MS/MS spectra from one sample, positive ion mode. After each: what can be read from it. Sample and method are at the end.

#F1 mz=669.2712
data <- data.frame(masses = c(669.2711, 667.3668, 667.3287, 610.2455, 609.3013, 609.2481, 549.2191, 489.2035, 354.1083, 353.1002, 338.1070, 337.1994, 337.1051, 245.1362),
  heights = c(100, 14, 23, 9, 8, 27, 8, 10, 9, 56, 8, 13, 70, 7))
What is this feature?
Neutral losses: C2H4O2 to 609.2481, C6H12O6 to 489.2035. No confident formula. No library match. RT = 224 s

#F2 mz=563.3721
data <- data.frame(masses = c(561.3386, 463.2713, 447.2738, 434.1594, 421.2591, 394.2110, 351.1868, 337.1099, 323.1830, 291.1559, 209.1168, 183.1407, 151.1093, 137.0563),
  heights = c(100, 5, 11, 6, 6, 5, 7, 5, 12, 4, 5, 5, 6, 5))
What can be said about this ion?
Ion formula probably C27H56NaO10+. This ion alone may not settle the call. RT = 225 s

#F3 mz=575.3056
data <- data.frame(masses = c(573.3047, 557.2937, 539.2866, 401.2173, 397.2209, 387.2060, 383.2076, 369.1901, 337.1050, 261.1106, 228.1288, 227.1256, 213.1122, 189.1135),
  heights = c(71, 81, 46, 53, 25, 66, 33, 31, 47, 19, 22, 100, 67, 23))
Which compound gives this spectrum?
Neutral losses: H2O to 557.2937, 2 H2O to 539.2866. No confident formula. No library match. RT = 226 s

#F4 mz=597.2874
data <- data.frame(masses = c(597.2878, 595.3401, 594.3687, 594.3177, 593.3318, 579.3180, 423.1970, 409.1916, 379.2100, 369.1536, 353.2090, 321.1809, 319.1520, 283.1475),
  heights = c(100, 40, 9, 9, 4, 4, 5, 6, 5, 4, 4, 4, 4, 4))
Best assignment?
The ion is C28H46NaO12+. This ion alone may not settle the call. RT = 226 s

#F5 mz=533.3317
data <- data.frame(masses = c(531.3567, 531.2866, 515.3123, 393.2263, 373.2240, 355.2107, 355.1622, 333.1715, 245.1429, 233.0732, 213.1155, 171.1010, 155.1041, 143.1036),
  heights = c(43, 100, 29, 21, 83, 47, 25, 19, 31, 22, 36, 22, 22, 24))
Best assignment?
Ion formula probably C27H49O10+. A better scan would help confirm this. RT = 226 s

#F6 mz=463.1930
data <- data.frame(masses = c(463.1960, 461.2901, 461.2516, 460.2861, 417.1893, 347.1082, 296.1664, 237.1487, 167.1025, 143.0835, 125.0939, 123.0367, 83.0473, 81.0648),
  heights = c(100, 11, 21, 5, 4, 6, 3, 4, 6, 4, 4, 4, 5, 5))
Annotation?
Ion formula probably C22H32NaO9+. The call may need more than this one scan. RT = 227 s

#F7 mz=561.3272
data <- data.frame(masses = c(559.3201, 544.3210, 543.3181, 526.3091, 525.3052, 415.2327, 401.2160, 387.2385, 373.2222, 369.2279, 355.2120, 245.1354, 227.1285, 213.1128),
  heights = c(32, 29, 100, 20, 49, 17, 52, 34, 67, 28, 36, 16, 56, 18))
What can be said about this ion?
Ion formula probably C28H49O11+. RT = 229 s.
Peaks: 543.3181 C28H47O10+ loss of H2O | 525.3052 C28H45O9+ loss of 2 H2O | 415.2327 C21H35O8+ | 401.2160 C20H33O8+ | 387.2385 C20H35O7+ | 373.2222 C19H33O7+ | 369.2279 C20H33O6+ | 355.2120 C19H31O6+ | 245.1354 C12H21O5+ | 227.1285 C12H19O4+ | 213.1128 C11H17O4+

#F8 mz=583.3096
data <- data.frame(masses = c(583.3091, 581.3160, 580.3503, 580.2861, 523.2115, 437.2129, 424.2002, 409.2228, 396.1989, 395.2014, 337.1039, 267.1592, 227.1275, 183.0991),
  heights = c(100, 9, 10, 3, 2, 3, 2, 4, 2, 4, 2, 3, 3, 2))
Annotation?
Ion formula probably C28H48NaO11+. This ion alone may not settle the call. RT = 229 s

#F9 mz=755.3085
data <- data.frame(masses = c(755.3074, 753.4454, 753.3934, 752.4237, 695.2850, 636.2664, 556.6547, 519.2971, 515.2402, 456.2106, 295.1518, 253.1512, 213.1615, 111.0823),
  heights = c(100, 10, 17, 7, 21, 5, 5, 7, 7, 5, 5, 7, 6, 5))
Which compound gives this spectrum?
Ion formula probably C34H52NaO17+. A better scan would help confirm this. Estimated probability 0.77. RT = 230 s.
Peaks: 755.3074 precursor | 695.2850 C32H48NaO15+ loss of C2H4O2 | 515.2402 C23H40NaO11+

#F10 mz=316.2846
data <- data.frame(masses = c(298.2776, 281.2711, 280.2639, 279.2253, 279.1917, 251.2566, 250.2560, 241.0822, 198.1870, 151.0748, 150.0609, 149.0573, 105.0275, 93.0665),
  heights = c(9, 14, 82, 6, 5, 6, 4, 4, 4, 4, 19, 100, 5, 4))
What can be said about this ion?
Ion formula probably C18H38NO3+. Some main peaks are unassigned, so the spectrum may be mixed. RT = 230 s

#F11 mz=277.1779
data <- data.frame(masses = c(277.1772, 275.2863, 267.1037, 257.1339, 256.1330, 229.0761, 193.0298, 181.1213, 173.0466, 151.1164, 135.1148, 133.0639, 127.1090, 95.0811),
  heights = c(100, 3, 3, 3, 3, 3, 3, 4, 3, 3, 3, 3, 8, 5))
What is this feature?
Ion formula probably C15H26NaO3+. A better scan would help confirm this. RT = 231 s

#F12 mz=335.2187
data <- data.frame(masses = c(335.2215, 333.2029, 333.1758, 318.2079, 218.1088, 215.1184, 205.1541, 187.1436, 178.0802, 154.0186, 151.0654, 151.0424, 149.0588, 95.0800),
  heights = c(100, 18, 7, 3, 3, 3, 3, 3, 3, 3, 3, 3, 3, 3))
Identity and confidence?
Ion formula probably C18H32NaO4+. A better scan would help confirm this. RT = 231 s

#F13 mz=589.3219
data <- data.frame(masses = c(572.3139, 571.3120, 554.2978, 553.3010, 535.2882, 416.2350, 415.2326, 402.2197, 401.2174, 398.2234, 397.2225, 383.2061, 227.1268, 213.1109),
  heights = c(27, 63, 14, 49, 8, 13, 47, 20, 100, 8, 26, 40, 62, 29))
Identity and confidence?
Ion formula probably C29H49O12+. RT = 233 s.
Peaks: 571.3120 C29H47O11+ loss of H2O | 553.3010 C29H45O10+ loss of 2 H2O | 535.2882 C29H43O9+ loss of 3 H2O | 415.2326 C21H35O8+ | 401.2174 C20H33O8+ | 397.2225 C21H33O7+ | 383.2061 C20H31O7+ | 227.1268 C12H19O4+ | 213.1109 C11H17O4+

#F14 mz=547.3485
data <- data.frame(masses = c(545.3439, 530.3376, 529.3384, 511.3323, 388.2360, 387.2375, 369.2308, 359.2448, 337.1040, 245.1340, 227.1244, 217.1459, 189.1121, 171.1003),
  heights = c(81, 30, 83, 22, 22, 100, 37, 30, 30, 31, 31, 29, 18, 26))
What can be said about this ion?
Ion formula probably C28H51O10+. RT = 233 s.
Peaks: 529.3384 C28H49O9+ loss of H2O | 387.2375 C20H35O7+ | 359.2448 C19H35O6+ | 227.1244 C12H19O4+ | 189.1121 C9H17O4+ | 171.1003 C9H15O3+

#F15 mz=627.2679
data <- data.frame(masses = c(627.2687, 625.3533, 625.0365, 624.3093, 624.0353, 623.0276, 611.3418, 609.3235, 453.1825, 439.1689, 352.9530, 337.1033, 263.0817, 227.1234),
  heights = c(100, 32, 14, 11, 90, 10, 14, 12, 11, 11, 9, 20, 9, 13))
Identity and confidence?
Ion formula probably C36H39N2O8+. This ion alone may not settle the call. RT = 233 s

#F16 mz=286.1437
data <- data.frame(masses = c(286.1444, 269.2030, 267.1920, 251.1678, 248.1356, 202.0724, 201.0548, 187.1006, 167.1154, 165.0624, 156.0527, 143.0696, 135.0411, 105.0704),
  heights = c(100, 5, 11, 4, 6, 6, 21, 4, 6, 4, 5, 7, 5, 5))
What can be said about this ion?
C17H20NO3+; most likely C17H19NO3 as [M+H]+. No structure assigned. RT = 234 s

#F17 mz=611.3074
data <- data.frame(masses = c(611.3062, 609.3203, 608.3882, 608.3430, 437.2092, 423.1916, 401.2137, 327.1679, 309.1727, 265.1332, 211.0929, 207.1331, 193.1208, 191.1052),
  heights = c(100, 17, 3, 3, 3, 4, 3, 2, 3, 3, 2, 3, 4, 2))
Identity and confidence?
The ion is C29H48NaO12+. This ion alone may not settle the call. RT = 234 s

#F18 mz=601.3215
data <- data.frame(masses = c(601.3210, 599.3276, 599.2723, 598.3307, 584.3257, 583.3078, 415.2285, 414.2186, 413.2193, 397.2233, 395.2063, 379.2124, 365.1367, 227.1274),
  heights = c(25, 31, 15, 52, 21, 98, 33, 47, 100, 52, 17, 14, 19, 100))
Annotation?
Neutral losses: H2O to 583.3078. No confident formula. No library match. RT = 235 s

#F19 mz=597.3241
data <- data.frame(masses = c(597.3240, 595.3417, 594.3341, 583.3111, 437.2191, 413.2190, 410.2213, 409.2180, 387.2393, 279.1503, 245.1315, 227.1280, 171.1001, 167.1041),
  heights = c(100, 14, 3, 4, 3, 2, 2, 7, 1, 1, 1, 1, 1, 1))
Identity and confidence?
The ion is C29H50NaO11+. A better scan would help confirm this. RT = 236 s

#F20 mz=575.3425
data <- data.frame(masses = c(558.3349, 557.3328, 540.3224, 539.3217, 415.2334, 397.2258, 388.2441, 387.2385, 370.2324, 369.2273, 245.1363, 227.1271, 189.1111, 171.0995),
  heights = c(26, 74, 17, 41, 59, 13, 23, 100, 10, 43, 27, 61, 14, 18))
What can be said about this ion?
Ion formula probably C29H51O11+. RT = 236 s.
Peaks: 557.3328 C29H49O10+ loss of H2O | 539.3217 C29H47O9+ loss of 2 H2O | 415.2334 C21H35O8+ | 387.2385 C20H35O7+ | 369.2273 C20H33O6+ | 245.1363 C12H21O5+ | 227.1271 C12H19O4+ | 189.1111 C9H17O4+ | 171.0995 C9H15O3+

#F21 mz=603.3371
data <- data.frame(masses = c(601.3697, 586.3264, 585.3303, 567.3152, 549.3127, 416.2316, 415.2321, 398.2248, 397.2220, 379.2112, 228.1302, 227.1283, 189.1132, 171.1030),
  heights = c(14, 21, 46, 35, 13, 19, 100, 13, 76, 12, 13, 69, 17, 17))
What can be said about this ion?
Ion formula probably C30H51O12+. RT = 240 s.
Peaks: 585.3303 C30H49O11+ loss of H2O | 567.3152 C30H47O10+ loss of 2 H2O | 415.2321 C21H35O8+ | 397.2220 C21H33O7+ | 379.2112 C21H31O6+ | 227.1283 C12H19O4+ | 189.1132 C9H17O4+

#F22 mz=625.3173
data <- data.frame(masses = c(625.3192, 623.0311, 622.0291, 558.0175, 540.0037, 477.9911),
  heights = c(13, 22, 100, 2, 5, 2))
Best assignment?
Ion formula probably C30H50NaO12+. This ion alone may not settle the call. Some main peaks are unassigned, so the spectrum may be mixed. RT = 240 s

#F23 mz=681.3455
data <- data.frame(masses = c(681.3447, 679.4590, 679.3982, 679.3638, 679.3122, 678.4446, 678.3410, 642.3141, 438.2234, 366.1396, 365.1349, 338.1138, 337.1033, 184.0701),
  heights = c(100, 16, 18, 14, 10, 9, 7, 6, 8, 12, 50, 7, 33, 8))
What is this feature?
Ion formula probably C33H54NaO13+. This ion alone may not settle the call. Estimated probability 0.70. RT = 240 s

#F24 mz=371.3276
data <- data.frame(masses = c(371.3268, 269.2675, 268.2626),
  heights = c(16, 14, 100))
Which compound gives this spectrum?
Ion formula probably C21H43N2O3+. Estimated probability 0.77. RT = 241 s.
Peaks: 371.3268 precursor | 268.2626 C17H34NO+

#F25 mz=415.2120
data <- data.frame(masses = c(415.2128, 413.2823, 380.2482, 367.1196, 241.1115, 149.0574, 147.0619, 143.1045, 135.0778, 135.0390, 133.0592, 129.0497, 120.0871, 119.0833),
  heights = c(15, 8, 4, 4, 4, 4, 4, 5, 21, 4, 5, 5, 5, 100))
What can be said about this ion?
Ion formula probably C24H31O6+. Estimated probability 0.58. RT = 242 s.
Peaks: 415.2128 precursor | 143.1045 C8H15O2+ | 119.0833 C9H11+
Chance of each structure: CCc1ccc(C2OC3COC(c4ccc(CC)cc4)OC3C(C(O)CO)O2)cc1 as [M+H]+ (22%) | Dimethyldibenzylidene sorbitol, Cc1ccc(C2OC3COC(c4ccc(C)c(C)c4)OC3C(C(O)CO)O2)cc1C as [M+H]+ (15%) | Schizandrin, COc1cc2c(c(OC)c1OC)-c1c(cc(OC)c(OC)c1OC)CC(C)(O)C(C)C2 as [M+H-H2O]+ (5%) | Cc1ccc(C2OC3COC(c4ccc(C)cc4C)OC3C(C(O)CO)O2)c(C)c1 as [M+H]+ (4%) | Cc1cccc(C2OC3COC(c4cccc(C)c4C)OC3C(C(O)CO)O2)c1C as [M+H]+ (4%) | something else (50%)

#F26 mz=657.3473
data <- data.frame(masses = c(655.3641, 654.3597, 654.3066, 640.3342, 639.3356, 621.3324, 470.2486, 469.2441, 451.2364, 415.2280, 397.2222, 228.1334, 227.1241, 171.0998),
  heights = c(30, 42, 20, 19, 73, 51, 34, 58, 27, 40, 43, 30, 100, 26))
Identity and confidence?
Neutral losses: H2O to 639.3356. Tentative formulas, best first: C39H49N2O7+ (78% of fragment height). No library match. RT = 243 s

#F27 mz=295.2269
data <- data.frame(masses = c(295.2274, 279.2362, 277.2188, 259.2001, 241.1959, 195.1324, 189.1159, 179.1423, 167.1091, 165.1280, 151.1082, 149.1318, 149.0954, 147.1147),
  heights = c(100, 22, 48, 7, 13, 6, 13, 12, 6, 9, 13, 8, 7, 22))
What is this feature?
The ion is C18H31O3+. RT = 244 s

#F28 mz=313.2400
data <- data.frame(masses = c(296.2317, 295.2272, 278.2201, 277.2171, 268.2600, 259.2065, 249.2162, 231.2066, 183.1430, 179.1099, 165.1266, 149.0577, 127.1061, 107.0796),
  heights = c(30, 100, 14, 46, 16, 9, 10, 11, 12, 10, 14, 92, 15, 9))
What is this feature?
C18H33O4+; most likely C18H32O4 as [M+H]+. No structure assigned. Estimated probability 0.78. RT = 244 s.
Peaks: 295.2272 C18H31O3+ loss of H2O | 277.2171 C18H29O2+ loss of 2 H2O | 259.2065 C18H27O+ loss of 3 H2O | 165.1266 C11H17O+ | 149.0577 C9H9O2+

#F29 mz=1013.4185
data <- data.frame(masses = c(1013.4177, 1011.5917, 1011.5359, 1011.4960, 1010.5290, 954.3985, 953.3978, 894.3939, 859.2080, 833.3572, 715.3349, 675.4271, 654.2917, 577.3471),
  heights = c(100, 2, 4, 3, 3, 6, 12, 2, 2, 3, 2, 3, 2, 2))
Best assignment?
Ion formula probably C46H70NaO23+. A better scan would help confirm this. Estimated probability 0.72. RT = 247 s

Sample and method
Organism or sample type: Homo sapiens
Instrument: maXis
Study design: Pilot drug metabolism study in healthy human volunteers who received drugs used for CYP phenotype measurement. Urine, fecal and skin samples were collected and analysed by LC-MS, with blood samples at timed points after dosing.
Material: skin
Clinical group: healthy
Dataset: DrugMetabolism
Keywords: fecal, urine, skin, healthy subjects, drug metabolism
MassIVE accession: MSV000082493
